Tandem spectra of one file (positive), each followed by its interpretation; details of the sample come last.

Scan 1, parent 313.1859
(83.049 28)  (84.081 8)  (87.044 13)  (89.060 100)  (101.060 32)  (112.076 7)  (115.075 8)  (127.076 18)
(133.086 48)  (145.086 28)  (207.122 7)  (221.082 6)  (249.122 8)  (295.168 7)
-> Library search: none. Formula candidates: C13H29O8+ (score 0.50, explains 73%). Low-mass fragments fit 112.076 C6H10NO+, 101.060 C5H9O2+, 89.060 C4H9O2+, 87.044 C4H7O2+, 84.081 C5H10N+, 83.049 C5H7O+. Possible markers: 89.060 (polyethylene glycol unit). RT = 2.7 min

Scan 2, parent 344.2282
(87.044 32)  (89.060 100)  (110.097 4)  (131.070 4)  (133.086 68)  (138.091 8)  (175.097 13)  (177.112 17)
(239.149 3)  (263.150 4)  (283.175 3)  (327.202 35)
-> Tentatively heptaethylene glycol, OCCOCCOCCOCCOCCOCCOCCO (C14H30O8, [M+NH4]+). Class: Organooxygen compounds. RT = 2.5 min.
Chance of each structure for C14H30O8 [M+NH4]+: heptaethylene glycol, OCCOCCOCCOCCOCCOCCOCCO: 55%; not listed: 45%

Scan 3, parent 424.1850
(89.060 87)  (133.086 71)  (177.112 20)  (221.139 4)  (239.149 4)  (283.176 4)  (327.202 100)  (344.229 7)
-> Tentatively O=S(=O)(O)OCCOCCOCCOCCOCCOCCOCCO (C14H30O11S, [M+NH4]+). Class: Organic sulfuric acids and derivatives. RT = 2.7 min.
Chance of each structure for C14H30O11S [M+NH4]+: O=S(=O)(O)OCCOCCOCCOCCOCCOCCOCCO: 69%; not listed: 31%

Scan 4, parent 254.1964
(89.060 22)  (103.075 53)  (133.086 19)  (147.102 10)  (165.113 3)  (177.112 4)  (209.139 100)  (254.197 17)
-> C11H28NO5+; most likely C11H24O5 as [M+NH4]+. No structure assigned. Class: Organooxygen compounds. RT = 2.7 min.
Chance of each structure for C11H24O5 [M+NH4]+: 1-[2-[2-(2-ethoxyethoxy)ethoxy]ethoxy]-2-methoxyethane, CCOCCOCCOCCOCCOC: 21%; not listed: 79%

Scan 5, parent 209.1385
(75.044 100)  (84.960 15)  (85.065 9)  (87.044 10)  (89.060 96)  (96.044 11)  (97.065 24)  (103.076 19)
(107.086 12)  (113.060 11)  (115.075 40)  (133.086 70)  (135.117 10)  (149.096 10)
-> C9H21O5+; most likely C9H20O5 as [M+H]+. No structure assigned. RT = 2.4 min

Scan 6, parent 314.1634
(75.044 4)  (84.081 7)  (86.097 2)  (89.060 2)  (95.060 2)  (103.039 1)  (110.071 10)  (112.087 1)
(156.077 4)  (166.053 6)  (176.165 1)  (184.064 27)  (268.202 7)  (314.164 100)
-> Tentative composition C12H28NO6S+. RT = 2.7 min

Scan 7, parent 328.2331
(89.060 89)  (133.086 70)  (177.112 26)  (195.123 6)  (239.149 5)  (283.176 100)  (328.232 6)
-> Tentatively CCOCCOCCOCCOCCOCCOCCO (C14H30O7, [M+NH4]+). RT = 2.5 min.
Chance of each structure for C14H30O7 [M+NH4]+: CCOCCOCCOCCOCCOCCOCCO: 63%; not listed: 37%

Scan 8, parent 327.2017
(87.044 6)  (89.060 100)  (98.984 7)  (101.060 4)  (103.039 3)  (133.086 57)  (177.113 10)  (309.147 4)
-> Tentatively heptaethylene glycol, OCCOCCOCCOCCOCCOCCOCCO or a related isomer (C14H30O8, [M+H]+). RT = 2.6 min.
Chance of each structure for C14H30O8 [M+H]+: heptaethylene glycol, OCCOCCOCCOCCOCCOCCOCCO: 13%; not listed: 87%

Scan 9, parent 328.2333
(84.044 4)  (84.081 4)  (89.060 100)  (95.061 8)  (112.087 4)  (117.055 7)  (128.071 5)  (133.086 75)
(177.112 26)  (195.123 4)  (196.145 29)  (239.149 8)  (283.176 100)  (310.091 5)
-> Tentatively CCOCCOCCOCCOCCOCCOCCO (C14H30O7, [M+NH4]+). Class: Organooxygen compounds. RT = 2.4 min.
Chance of each structure for C14H30O7 [M+NH4]+: CCOCCOCCOCCOCCOCCOCCO: 60%; not listed: 40%

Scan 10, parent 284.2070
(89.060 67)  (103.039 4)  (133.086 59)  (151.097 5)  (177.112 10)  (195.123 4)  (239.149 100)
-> Tentatively 3,6,9,12,15-Pentaoxaheptadecan-1-ol, CCOCCOCCOCCOCCOCCO (C12H26O6, [M+NH4]+). Class: Organooxygen compounds. RT = 2.4 min.
Chance of each structure for C12H26O6 [M+NH4]+: 3,6,9,12,15-Pentaoxaheptadecan-1-ol, CCOCCOCCOCCOCCOCCO: 55%; not listed: 45%

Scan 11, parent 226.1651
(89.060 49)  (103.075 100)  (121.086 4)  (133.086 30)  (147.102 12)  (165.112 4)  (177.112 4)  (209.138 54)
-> [M+NH4]+ of C9H20O5, probably COCCOCCOCCOCCO. Class: Organooxygen compounds. RT = 2.8 min.
Chance of each structure for C9H20O5 [M+NH4]+: COCCOCCOCCOCCO: 81%; not listed: 19%

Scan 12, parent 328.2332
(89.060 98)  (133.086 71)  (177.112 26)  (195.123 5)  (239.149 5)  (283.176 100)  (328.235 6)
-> Tentatively CCOCCOCCOCCOCCOCCOCCO (C14H30O7, [M+NH4]+). RT = 2.7 min.
Chance of each structure for C14H30O7 [M+NH4]+: CCOCCOCCOCCOCCOCCOCCO: 63%; not listed: 37%

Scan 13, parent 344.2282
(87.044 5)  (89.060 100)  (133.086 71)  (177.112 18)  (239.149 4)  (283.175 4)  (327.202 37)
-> Tentatively heptaethylene glycol, OCCOCCOCCOCCOCCOCCOCCO (C14H30O8, [M+NH4]+). Class: Organooxygen compounds. RT = 2.8 min.
Chance of each structure for C14H30O8 [M+NH4]+: heptaethylene glycol, OCCOCCOCCOCCOCCOCCOCCO: 56%; not listed: 44%

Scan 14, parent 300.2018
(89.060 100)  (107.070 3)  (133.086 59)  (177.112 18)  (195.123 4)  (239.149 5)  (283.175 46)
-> [M+NH4]+ of C12H26O7, probably Hexaethylene glycol, OCCOCCOCCOCCOCCOCCO. Class: Organooxygen compounds. RT = 2.5 min.
Chance of each structure for C12H26O7 [M+NH4]+: Hexaethylene glycol, OCCOCCOCCOCCOCCOCCO: 77%; not listed: 23%

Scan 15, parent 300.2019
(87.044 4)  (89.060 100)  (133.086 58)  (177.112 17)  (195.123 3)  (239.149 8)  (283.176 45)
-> [M+NH4]+ of C12H26O7, probably Hexaethylene glycol, OCCOCCOCCOCCOCCOCCO. RT = 2.4 min.
Chance of each structure for C12H26O7 [M+NH4]+: Hexaethylene glycol, OCCOCCOCCOCCOCCOCCO: 77%; not listed: 23%

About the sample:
Source given for the study: environmental samples
Mass spectrometer: Q Exactive
Preparation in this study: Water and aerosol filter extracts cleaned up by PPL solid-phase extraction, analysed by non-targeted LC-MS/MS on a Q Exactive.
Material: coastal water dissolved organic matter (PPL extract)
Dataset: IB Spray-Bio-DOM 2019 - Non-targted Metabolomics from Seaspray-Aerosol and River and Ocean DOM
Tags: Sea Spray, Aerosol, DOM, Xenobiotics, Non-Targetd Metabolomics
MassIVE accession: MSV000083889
